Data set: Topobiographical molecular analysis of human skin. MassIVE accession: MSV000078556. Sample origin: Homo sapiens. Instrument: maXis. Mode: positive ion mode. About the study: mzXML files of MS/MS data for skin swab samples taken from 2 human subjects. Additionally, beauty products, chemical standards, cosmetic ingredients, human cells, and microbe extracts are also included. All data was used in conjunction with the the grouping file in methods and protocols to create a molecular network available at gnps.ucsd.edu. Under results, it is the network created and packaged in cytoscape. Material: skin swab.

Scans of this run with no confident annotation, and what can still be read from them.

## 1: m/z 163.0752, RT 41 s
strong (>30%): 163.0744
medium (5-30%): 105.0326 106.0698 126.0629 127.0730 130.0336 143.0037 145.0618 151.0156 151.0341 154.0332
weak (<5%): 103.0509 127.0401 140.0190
Ion formula probably C10H11O2+. May be an in-source fragment.

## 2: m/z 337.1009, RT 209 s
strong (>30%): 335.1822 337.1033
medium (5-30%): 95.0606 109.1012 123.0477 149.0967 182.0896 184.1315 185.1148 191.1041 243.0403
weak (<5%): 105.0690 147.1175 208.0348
Ion formula probably C27H13+. May be an in-source fragment.

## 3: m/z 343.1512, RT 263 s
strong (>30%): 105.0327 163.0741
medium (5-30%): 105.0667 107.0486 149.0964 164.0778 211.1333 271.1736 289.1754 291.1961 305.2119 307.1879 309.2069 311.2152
[M+H]+ of C20H22O5; a weak lead is Di(propylene glycol) dibenzoate, CC(COCC(C)OC(=O)c1ccccc1)OC(=O)c1ccccc1 or something close to it.
Chance of each structure for C20H22O5 [M+H]+: Di(propylene glycol) dibenzoate, CC(COCC(C)OC(=O)c1ccccc1)OC(=O)c1ccccc1, p=0.43; 2-(2-benzoyloxypropoxy)propyl benzoate, CC(COC(=O)c1ccccc1)OCC(C)OC(=O)c1ccccc1, p=0.22; 3-(3-benzoyloxypropoxy)propyl benzoate, O=C(OCCCOCCCOC(=O)c1ccccc1)c1ccccc1, p=0.09; not listed, p=0.26
Annotated peaks: 105.0327 C7H5O+; 107.0486 C7H7O+; 149.0964 C10H13O+; 163.0741 C10H11O2+; 211.1333 C12H19O3+

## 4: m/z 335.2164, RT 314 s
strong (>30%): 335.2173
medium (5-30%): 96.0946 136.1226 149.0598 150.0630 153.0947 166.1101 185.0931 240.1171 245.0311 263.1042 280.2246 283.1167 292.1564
Ion formula probably C18H32NaO4+. This ion alone may not settle the call.

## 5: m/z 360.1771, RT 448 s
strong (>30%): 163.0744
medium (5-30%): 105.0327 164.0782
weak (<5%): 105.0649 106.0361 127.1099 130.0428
Likely Di(propylene glycol) dibenzoate, CC(COCC(C)OC(=O)c1ccccc1)OC(=O)c1ccccc1 or a close isomer (C20H22O5, [M+NH4]+). Likely class: Benzene and substituted derivatives.
Chance of each structure for C20H22O5 [M+NH4]+: Di(propylene glycol) dibenzoate, CC(COCC(C)OC(=O)c1ccccc1)OC(=O)c1ccccc1, p=0.34; 2-(2-benzoyloxypropoxy)propyl benzoate, CC(COC(=O)c1ccccc1)OCC(C)OC(=O)c1ccccc1, p=0.14; 2-(1-benzoyloxypropan-2-yloxy)propyl benzoate, CC(COC(=O)c1ccccc1)OC(C)COC(=O)c1ccccc1, p=0.06; 3-(3-benzoyloxypropoxy)propyl benzoate, O=C(OCCCOCCCOC(=O)c1ccccc1)c1ccccc1, p=0.04; not listed, p=0.42
Annotated peaks: 105.0327 C7H5O+; 163.0744 C10H11O2+
